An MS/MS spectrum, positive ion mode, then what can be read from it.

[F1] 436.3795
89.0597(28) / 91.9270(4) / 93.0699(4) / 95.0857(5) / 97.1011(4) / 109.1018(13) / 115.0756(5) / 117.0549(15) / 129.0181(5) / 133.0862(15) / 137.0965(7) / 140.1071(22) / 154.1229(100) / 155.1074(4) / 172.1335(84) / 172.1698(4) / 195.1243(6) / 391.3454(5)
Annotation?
Low-mass fragments fit 172.1335 C9H18NO2+, 154.1229 C9H16NO+, 140.1071 C8H14NO+, 137.0965 C9H13O+, 133.0862 C6H13O3+, 117.0549 C5H9O3+, 109.1018 C8H13+, 95.0857 C7H11+, 89.0597 C4H9O2+. Possible markers: 89.0597 (polyethylene glycol unit). RT = 11.5 min

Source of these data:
Source given for the study: environmental samples
MS platform: Q Exactive
Study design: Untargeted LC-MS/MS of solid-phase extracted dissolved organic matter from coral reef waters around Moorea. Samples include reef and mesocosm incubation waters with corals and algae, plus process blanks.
Extract: solid-phase extraction (PPL)
Setting: coral reef, Moorea
Material: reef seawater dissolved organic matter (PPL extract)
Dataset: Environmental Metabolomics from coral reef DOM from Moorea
